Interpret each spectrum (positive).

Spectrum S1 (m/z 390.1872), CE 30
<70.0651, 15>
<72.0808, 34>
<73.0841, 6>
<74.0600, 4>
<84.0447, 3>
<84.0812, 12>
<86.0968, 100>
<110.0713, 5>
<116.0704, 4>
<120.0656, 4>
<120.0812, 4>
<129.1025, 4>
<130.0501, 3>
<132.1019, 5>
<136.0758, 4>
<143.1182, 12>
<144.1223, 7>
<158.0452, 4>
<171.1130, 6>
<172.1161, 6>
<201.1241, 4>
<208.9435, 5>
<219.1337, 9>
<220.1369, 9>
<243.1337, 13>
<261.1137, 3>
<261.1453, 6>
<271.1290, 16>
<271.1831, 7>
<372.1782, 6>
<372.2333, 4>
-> Ion formula probably C16H28N3O8+. A better scan would help confirm this. (p = 0.78) The spectrum may be mixed. Retention 5.6 min.
Candidates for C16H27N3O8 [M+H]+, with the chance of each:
  0.14 Leu-Glu-Glu, CC(C)CC(N)C(=O)NC(CCC(=O)O)C(=O)NC(CCC(=O)O)C(=O)O
  0.10 Ile-Glu-Glu, CCC(C)C(N)C(=O)NC(CCC(=O)O)C(=O)NC(CCC(=O)O)C(=O)O
  0.09 CC(C)CC(NC(=O)CCC(N)C(=O)O)C(=O)NC(CCC(=O)O)C(=O)O
  0.67 not listed
Peak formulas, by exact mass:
  70.0651: C4H8N+
  72.0808: C4H10N+
  84.0812: C5H10N+
  86.0968: C5H12N+
  110.0713: C5H8N3+
  116.0704: C5H10NO2+
  120.0656: C4H10NO3+
  129.1025: C6H13N2O+
  132.1019: C6H14NO2+
  136.0758: C8H10NO+
  143.1182: C7H15N2O+
  171.1130: C8H15N2O2+
  201.1241: C9H17N2O3+ loss of C7H11NO5
  219.1337: C9H19N2O4+ loss of C7H9NO4
  243.1337: C11H19N2O4+ loss of C5H9NO4
  261.1453: C11H21N2O5+ loss of C5H7NO3
  271.1290: C12H19N2O5+ loss of C4H9NO3

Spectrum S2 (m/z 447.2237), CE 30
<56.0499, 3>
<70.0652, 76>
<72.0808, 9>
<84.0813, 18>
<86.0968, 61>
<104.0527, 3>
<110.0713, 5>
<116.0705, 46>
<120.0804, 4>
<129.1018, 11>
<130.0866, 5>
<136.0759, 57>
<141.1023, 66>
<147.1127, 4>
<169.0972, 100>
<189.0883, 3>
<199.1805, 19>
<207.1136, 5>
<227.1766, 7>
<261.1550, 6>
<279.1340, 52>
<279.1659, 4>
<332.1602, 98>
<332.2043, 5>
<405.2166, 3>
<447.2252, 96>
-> Ion C22H31N4O6+, likely [M+H]+ of C22H30N4O6; structure open. (p = 0.85). Retention 5.6 min.
Candidates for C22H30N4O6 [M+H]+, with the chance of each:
  0.08 CC(NC(=O)C1CCCN1)C(=O)NC(Cc1ccc(O)cc1)C(=O)N1CCCC1C(=O)O (in silico)
  0.07 CC(N)C(=O)N1CCCC1C(=O)NC(Cc1ccc(O)cc1)C(=O)N1CCCC1C(=O)O (in silico)
  0.85 not listed
Peak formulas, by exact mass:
  70.0652: C4H8N+
  72.0808: C4H10N+
  84.0813: C5H10N+
  86.0968: C5H12N+
  110.0713: C5H8N3+
  116.0705: C5H10NO2+
  120.0804: C8H10N+
  129.1018: C6H13N2O+
  130.0866: C6H12NO2+
  136.0759: C8H10NO+
  141.1023: C7H13N2O+
  169.0972: C8H13N2O2+
  199.1805: C11H23N2O+
  207.1136: C11H15N2O2+
  261.1550: C10H21N4O4+ loss of C12H10O2
  279.1340: C14H19N2O4+ loss of C8H12N2O2
  332.1602: C17H22N3O4+ loss of C5H9NO2
  447.2252: precursor

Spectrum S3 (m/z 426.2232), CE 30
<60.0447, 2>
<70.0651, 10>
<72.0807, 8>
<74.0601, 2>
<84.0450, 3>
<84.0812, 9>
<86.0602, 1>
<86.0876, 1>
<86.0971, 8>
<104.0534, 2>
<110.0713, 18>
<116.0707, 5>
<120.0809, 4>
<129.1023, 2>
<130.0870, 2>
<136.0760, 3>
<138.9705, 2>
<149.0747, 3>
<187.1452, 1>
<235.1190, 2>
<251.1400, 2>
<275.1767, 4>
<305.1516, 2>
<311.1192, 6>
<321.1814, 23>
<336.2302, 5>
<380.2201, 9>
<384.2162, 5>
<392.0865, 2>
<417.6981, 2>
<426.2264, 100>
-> Ranked ion formulas (unconfirmed): C20H32N3O7+, score 0.66. If right, neutral C20H31N3O7, [M+H]+. Assuming C20H32N3O7+: assigned ions: 321.1814 C17H25N2O4+, 251.1400 C13H19N2O3+, 187.1452 C9H19N2O2+, 136.0760 C8H10NO+, 130.0870 C6H12NO2+, 129.1023 C6H13N2O+, 120.0809 C8H10N+, 116.0707 C5H10NO2+, 110.0713 C5H8N3+, 86.0971 C5H12N+, 86.0602 C4H8NO+, 84.0812 C5H10N+, 84.0450 C4H6NO+, 74.0601 C3H8NO+, 72.0807 C4H10N+, 70.0651 C4H8N+, 60.0447 C2H6NO+. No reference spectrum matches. Retention 5.6 min.

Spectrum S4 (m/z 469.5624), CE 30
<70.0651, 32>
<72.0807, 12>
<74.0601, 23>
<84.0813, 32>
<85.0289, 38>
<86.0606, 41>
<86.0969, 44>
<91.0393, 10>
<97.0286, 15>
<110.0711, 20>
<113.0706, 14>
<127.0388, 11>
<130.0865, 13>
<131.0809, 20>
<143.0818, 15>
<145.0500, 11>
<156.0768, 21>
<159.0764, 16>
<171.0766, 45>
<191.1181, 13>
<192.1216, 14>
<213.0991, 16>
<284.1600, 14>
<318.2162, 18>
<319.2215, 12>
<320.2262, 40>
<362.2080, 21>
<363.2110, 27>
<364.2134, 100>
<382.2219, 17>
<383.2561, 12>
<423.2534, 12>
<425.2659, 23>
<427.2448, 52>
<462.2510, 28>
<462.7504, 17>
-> Low-mass fragments fit 171.0766 C7H11N2O3+, 159.0764 C6H11N2O3+, 156.0768 C6H10N3O2+, 145.0500 C6H9O4+, 143.0818 C6H11N2O2+, 130.0865 C6H12NO2+, 127.0388 C6H7O3+, 113.0706 C5H9N2O+, 110.0711 C5H8N3+, 97.0286 C5H5O2+, 91.0393 C3H7O3+, 86.0969 C5H12N+, 86.0606 C4H8NO+, 85.0289 C4H5O2+, 84.0813 C5H10N+, 74.0601 C3H8NO+, 72.0807 C4H10N+, 70.0651 C4H8N+. No confident formula. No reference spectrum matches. The spectrum may be mixed. Retention 5.6 min.

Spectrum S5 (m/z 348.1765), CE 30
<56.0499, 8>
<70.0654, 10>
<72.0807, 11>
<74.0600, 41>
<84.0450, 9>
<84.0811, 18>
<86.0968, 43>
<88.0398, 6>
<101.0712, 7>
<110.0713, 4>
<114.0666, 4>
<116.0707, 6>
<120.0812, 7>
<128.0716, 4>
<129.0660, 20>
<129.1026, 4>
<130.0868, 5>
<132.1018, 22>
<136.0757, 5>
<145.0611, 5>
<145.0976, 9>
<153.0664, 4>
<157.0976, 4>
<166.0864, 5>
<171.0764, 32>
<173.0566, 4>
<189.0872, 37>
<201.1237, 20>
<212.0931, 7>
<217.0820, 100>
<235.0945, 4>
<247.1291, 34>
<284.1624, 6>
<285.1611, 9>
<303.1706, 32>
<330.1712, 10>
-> [M+H]+ of C14H25N3O7; a weak lead is Thr-Asp-Ile, CCC(C)C(NC(=O)C(CC(=O)O)NC(=O)C(N)C(C)O)C(=O)O or something close to it. Likely class: Polypeptides. (p = 0.52). Retention 5.5 min.
Candidates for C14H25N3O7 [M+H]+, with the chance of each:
  0.15 Thr-Asp-Ile, CCC(C)C(NC(=O)C(CC(=O)O)NC(=O)C(N)C(C)O)C(=O)O
  0.10 Thr-Asp-Leu, CC(C)CC(NC(=O)C(CC(=O)O)NC(=O)C(N)C(C)O)C(=O)O
  0.75 not listed
Peak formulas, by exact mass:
  56.0499: C3H6N+
  70.0654: C4H8N+
  72.0807: C4H10N+
  74.0600: C3H8NO+
  84.0450: C4H6NO+
  84.0811: C5H10N+
  86.0968: C5H12N+
  88.0398: C3H6NO2+
  101.0712: C4H9N2O+
  110.0713: C5H8N3+
  116.0707: C5H10NO2+
  120.0812: C8H10N+
  129.0660: C5H9N2O2+
  129.1026: C6H13N2O+
  130.0868: C6H12NO2+
  132.1018: C6H14NO2+
  136.0757: C8H10NO+
  145.0611: C5H9N2O3+
  145.0976: C6H13N2O2+
  153.0664: C7H9N2O2+ loss of C7H17NO5
  166.0864: C9H12NO2+ loss of C5H14N2O5
  171.0764: C7H11N2O3+ loss of C7H15NO4
  173.0566: C6H9N2O4+ loss of C8H17NO3
  189.0872: C7H13N2O4+ loss of C7H13NO3
  201.1237: C9H17N2O3+ loss of C5H9NO4
  217.0820: C8H13N2O5+ loss of C6H13NO2
  247.1291: C10H19N2O5+ loss of C4H7NO2

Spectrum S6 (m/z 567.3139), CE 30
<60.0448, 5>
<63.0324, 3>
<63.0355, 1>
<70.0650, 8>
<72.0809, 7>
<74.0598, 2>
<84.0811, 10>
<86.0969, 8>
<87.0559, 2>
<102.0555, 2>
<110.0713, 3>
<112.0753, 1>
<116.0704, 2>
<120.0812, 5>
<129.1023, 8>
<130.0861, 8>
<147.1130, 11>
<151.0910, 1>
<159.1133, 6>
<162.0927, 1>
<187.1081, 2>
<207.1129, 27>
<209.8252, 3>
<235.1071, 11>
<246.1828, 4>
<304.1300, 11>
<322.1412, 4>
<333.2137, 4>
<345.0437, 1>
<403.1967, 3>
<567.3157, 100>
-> Low-mass fragments fit 159.1133 C7H15N2O2+, 147.1130 C6H15N2O2+, 130.0861 C6H12NO2+, 129.1023 C6H13N2O+, 120.0812 C8H10N+, 116.0704 C5H10NO2+, 110.0713 C5H8N3+, 102.0555 C4H8NO2+, 86.0969 C5H12N+, 84.0811 C5H10N+, 74.0598 C3H8NO+, 72.0809 C4H10N+, 70.0650 C4H8N+, 60.0448 C2H6NO+. Ranked ion formulas (unconfirmed): C26H43N6O8+, score 0.14. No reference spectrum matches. Retention 5.6 min.

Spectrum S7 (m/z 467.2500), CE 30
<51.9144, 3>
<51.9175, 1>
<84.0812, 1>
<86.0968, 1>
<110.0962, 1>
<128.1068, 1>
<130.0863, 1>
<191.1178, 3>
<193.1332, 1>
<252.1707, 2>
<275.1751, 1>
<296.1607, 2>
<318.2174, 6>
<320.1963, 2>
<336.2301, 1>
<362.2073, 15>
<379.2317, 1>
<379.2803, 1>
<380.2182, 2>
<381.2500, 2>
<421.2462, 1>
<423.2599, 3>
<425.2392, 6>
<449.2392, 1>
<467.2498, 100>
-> Ion formula probably C22H35N4O7+. (p = 0.58). Retention 5.6 min.
Candidates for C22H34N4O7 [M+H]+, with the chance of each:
  0.23 CC(=O)NC(CCCCN=c1ccn(CCCCC(NC(C)=O)C(=O)O)c(C)c1O)C(=O)O
  0.77 not listed
Peak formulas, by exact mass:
  84.0812: C5H10N+
  86.0968: C5H12N+
  110.0962: C7H12N+
  191.1178: C11H15N2O+
  193.1332: C11H17N2O+
  252.1707: C13H22N3O2+
  275.1751: C16H23N2O2+ loss of C6H12N2O5
  296.1607: C14H22N3O4+ loss of C8H13NO3
  318.2174: C18H28N3O2+ loss of C4H7NO5
  320.1963: C17H26N3O3+ loss of C5H9NO4
  362.2073: C19H28N3O4+ loss of C3H7NO3
  380.2182: C19H30N3O5+ loss of C3H5NO2
  381.2500: C19H33N4O4+ loss of C3H2O3
  421.2462: C21H33N4O5+ loss of CH2O2
  423.2599: C21H35N4O5+ loss of CO2
  425.2392: C20H33N4O6+ loss of C2H2O
  449.2392: C22H33N4O6+ loss of H2O
  467.2498: precursor

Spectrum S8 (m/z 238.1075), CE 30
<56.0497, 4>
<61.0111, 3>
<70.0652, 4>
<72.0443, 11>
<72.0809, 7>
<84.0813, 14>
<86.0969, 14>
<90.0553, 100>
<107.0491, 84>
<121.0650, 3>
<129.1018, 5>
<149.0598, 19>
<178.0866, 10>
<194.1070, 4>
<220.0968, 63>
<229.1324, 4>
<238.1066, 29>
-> [M+H]+ of C12H15NO4; best candidate, uncertain: 3-[3-(4-hydroxyphenyl)propanoylamino]propanoic acid, O=C(O)CCNC(=O)CCc1ccc(O)cc1. (p = 0.52). Retention 5.5 min.
Candidates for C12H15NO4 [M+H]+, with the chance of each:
  0.52 3-[3-(4-hydroxyphenyl)propanoylamino]propanoic acid, O=C(O)CCNC(=O)CCc1ccc(O)cc1
  0.04 2-[3-(4-hydroxyphenyl)propanoylamino]propanoic acid, CC(NC(=O)CCc1ccc(O)cc1)C(=O)O
  0.44 not listed
Peak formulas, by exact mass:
  56.0497: C3H6N+ loss of C9H10O4
  70.0652: C4H8N+ loss of C8H8O4
  72.0443: C3H6NO+ loss of C9H10O3
  72.0809: C4H10N+ loss of C8H6O4
  84.0813: C5H10N+ loss of C7H6O4
  86.0969: C5H12N+ loss of C7H4O4
  90.0553: C3H8NO2+ loss of C9H8O2
  107.0491: C7H7O+ loss of C5H9NO3
  149.0598: C9H9O2+ loss of C3H7NO2
  178.0866: C10H12NO2+ loss of C2H4O2
  220.0968: C12H14NO3+ loss of H2O
  238.1066: precursor

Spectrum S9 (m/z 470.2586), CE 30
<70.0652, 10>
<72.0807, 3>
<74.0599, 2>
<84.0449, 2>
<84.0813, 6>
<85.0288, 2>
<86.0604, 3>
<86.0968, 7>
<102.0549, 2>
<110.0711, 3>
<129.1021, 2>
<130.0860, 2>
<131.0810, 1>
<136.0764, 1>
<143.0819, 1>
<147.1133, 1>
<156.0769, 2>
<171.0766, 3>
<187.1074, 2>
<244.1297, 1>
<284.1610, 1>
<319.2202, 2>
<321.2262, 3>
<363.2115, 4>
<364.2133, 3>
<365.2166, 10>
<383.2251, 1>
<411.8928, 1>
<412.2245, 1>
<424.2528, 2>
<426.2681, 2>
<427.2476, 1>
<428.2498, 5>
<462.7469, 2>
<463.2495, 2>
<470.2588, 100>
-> Precursor loses CO2 to 426.2681, CH2O2 to 424.2528. Low-mass fragments fit 171.0766 C7H11N2O3+, 156.0769 C6H10N3O2+, 147.1133 C6H15N2O2+, 143.0819 C6H11N2O2+, 130.0860 C6H12NO2+, 129.1021 C6H13N2O+, 110.0711 C5H8N3+, 102.0549 C4H8NO2+, 86.0968 C5H12N+, 86.0604 C4H8NO+, 85.0288 C4H5O2+, 84.0813 C5H10N+, 84.0449 C4H6NO+, 74.0599 C3H8NO+, 72.0807 C4H10N+, 70.0652 C4H8N+. Ranked ion formulas (unconfirmed): C19H37N5NaO7+, score 0.09. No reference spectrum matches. Retention 5.6 min.

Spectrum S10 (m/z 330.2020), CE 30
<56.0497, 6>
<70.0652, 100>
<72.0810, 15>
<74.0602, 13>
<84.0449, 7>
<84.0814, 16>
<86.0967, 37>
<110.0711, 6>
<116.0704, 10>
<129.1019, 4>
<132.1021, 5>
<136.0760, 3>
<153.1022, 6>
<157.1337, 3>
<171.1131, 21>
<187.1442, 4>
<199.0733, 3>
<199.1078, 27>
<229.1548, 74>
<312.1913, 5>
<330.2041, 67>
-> Ion C15H28N3O5+, likely [M+H]+ of C15H27N3O5; structure open. (p = 0.97). Retention 5.6 min.
Candidates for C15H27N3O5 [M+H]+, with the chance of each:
  0.18 Thr-Ile-Pro, CCC(C)C(NC(=O)C(N)C(C)O)C(=O)N1CCCC1C(=O)O
  0.04 Thr-Pro-Ile, CCC(C)C(NC(=O)C1CCCN1C(=O)C(N)C(C)O)C(=O)O
  0.78 not listed
Peak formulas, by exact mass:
  56.0497: C3H6N+
  70.0652: C4H8N+
  72.0810: C4H10N+
  74.0602: C3H8NO+
  84.0449: C4H6NO+
  84.0814: C5H10N+
  86.0967: C5H12N+
  110.0711: C5H8N3+
  116.0704: C5H10NO2+
  129.1019: C6H13N2O+
  132.1021: C6H14NO2+ loss of C9H14N2O3
  153.1022: C8H13N2O+ loss of C7H15NO4
  171.1131: C8H15N2O2+ loss of C7H13NO3
  199.1078: C9H15N2O3+ loss of C6H13NO2
  229.1548: C11H21N2O3+ loss of C4H7NO2
  312.1913: C15H26N3O4+ loss of H2O
  330.2041: precursor

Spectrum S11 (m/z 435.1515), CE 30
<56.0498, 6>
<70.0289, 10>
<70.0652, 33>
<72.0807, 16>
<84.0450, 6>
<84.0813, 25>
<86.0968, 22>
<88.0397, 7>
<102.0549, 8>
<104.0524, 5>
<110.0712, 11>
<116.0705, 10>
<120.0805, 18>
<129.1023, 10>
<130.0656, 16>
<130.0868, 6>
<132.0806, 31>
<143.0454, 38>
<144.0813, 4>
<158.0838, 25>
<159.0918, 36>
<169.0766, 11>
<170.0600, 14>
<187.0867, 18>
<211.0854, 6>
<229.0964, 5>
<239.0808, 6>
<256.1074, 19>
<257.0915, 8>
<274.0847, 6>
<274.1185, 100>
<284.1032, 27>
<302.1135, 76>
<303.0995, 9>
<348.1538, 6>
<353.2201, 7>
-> [M+H]+ of C19H22N4O8; a weak lead is NC(CC(=O)O)C(=O)NC(Cc1c[nH]c2ccccc12)C(=O)NC(CC(=O)O)C(=O)O or something close to it. Likely class: Polypeptides. (p = 0.61). Retention 5.6 min.
Candidates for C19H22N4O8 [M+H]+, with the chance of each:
  0.61 NC(CC(=O)O)C(=O)NC(Cc1c[nH]c2ccccc12)C(=O)NC(CC(=O)O)C(=O)O
  0.39 not listed
Peak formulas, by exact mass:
  56.0498: C3H6N+
  70.0289: C3H4NO+
  70.0652: C4H8N+
  72.0807: C4H10N+
  84.0450: C4H6NO+
  84.0813: C5H10N+
  86.0968: C5H12N+
  88.0397: C3H6NO2+
  102.0549: C4H8NO2+
  110.0712: C5H8N3+
  116.0705: C5H10NO2+
  120.0805: C8H10N+
  129.1023: C6H13N2O+
  130.0656: C9H8N+
  130.0868: C6H12NO2+
  132.0806: C9H10N+
  143.0454: C5H7N2O3+
  144.0813: C10H10N+
  158.0838: C10H10N2+•
  159.0918: C10H11N2+
  169.0766: C11H9N2+
  170.0600: C11H8NO+
  187.0867: C11H11N2O+
  229.0964: C13H13N2O2+
  239.0808: C14H11N2O2+ loss of C5H12N2O6
  256.1074: C14H14N3O2+ loss of C5H9NO6
  257.0915: C14H13N2O3+ loss of C5H10N2O5
  274.1185: C14H16N3O3+ loss of C5H7NO5
  284.1032: C15H14N3O3+ loss of C4H9NO5
  302.1135: C15H16N3O4+ loss of C4H7NO4

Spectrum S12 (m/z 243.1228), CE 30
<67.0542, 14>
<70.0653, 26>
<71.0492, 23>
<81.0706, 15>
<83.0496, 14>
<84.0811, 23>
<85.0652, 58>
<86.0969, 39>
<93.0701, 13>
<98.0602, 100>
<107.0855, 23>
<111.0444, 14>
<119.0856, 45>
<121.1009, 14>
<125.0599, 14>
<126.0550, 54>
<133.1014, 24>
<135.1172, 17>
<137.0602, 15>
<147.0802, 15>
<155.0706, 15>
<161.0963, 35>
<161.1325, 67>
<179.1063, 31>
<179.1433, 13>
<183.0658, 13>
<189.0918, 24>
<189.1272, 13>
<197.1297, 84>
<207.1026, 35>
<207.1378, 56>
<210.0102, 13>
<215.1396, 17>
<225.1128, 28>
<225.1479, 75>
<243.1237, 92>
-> Precursor loses 2 H2O to 207.1026, CH2O2 + H2O to 179.1063. Low-mass fragments fit 155.0706 C8H11O3+, 137.0602 C8H9O2+, 135.1172 C10H15+, 133.1014 C10H13+, 125.0599 C7H9O2+, 121.1009 C9H13+, 119.0856 C9H11+, 111.0444 C6H7O2+, 107.0855 C8H11+, 98.0602 C5H8NO+, 93.0701 C7H9+, 86.0969 C5H12N+, 85.0652 C5H9O+, 84.0811 C5H10N+, 83.0496 C5H7O+, 71.0492 C4H7O+, 70.0653 C4H8N+, 67.0542 C5H7+. No confident formula. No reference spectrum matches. The spectrum may be mixed. Retention 5.6 min.

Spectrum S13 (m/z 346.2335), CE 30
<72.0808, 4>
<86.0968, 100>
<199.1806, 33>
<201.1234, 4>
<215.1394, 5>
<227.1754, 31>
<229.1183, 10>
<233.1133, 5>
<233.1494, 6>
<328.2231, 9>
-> [M+H]+ of C16H31N3O5; a weak lead is Leu-Leu-Thr, CC(C)CC(N)C(=O)NC(CC(C)C)C(=O)NC(C(=O)O)C(C)O or something close to it. (p = 0.50). Retention 5.6 min.
Peak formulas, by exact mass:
  72.0808: C4H10N+
  86.0968: C5H12N+
  199.1806: C11H23N2O+ loss of C5H9NO4
  201.1234: C9H17N2O3+ loss of C7H15NO2
  215.1394: C10H19N2O3+ loss of C6H13NO2
  227.1754: C12H23N2O2+ loss of C4H9NO3
  229.1183: C10H17N2O4+ loss of C6H15NO
  233.1133: C9H17N2O5+ loss of C7H15N
  233.1494: C10H21N2O4+ loss of C6H11NO
  328.2231: C16H30N3O4+ loss of H2O

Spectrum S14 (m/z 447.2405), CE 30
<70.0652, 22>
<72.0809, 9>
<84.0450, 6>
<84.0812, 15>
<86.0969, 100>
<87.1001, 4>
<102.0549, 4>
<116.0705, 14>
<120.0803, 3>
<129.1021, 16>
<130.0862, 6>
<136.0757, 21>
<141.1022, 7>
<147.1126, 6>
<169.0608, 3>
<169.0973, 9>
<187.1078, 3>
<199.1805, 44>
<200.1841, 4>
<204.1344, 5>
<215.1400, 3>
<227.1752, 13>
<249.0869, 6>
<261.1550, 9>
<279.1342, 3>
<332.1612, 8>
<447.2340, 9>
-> Low-mass fragments fit 169.0973 C8H13N2O2+, 147.1126 C6H15N2O2+, 141.1022 C7H13N2O+, 136.0757 C8H10NO+, 130.0862 C6H12NO2+, 129.1021 C6H13N2O+, 116.0705 C5H10NO2+, 86.0969 C5H12N+, 84.0812 C5H10N+, 84.0450 C4H6NO+, 72.0809 C4H10N+, 70.0652 C4H8N+. No confident formula. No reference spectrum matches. Retention 5.6 min.

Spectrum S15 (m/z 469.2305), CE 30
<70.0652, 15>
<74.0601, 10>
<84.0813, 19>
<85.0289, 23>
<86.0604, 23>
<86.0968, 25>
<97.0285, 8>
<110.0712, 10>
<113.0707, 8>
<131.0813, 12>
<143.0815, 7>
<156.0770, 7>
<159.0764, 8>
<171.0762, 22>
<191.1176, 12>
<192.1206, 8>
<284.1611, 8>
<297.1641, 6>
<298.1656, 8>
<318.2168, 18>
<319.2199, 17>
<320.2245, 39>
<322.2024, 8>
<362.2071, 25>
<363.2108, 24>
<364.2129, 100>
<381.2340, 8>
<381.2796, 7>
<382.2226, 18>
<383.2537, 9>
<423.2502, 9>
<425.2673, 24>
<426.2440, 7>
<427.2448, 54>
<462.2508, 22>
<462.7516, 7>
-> Low-mass fragments fit 171.0762 C7H11N2O3+, 159.0764 C6H11N2O3+, 156.0770 C6H10N3O2+, 143.0815 C6H11N2O2+, 131.0813 C5H11N2O2+, 113.0707 C5H9N2O+, 110.0712 C5H8N3+, 97.0285 C5H5O2+, 86.0968 C5H12N+, 86.0604 C4H8NO+, 85.0289 C4H5O2+, 84.0813 C5H10N+, 74.0601 C3H8NO+, 70.0652 C4H8N+. No confident formula. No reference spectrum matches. The spectrum may be mixed. Retention 5.6 min.

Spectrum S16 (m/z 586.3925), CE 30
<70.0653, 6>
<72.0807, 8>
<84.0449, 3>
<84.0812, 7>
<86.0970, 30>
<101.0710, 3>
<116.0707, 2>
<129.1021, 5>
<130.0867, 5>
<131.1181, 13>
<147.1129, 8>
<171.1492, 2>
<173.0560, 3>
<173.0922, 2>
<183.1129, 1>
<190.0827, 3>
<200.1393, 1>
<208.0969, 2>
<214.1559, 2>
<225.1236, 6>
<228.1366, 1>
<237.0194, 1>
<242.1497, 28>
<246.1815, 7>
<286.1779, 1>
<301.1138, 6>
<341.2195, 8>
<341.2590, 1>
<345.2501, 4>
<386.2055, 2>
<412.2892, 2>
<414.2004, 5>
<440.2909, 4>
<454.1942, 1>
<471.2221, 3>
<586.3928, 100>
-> Low-mass fragments fit 173.0922 C7H13N2O3+, 173.0560 C6H9N2O4+, 171.1492 C9H19N2O+, 147.1129 C6H15N2O2+, 131.1181 C6H15N2O+, 130.0867 C6H12NO2+, 129.1021 C6H13N2O+, 116.0707 C5H10NO2+, 101.0710 C4H9N2O+, 86.0970 C5H12N+, 84.0812 C5H10N+, 84.0449 C4H6NO+, 72.0807 C4H10N+, 70.0653 C4H8N+. Ranked ion formulas (unconfirmed): C27H52N7O7+, score 0.12. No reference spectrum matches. Retention 5.5 min.

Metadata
Mass spectrometer: Thermo Q Exactive Orbitrap
Study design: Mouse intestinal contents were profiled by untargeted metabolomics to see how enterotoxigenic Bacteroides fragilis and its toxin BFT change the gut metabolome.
Run type: pooled QC
Sample: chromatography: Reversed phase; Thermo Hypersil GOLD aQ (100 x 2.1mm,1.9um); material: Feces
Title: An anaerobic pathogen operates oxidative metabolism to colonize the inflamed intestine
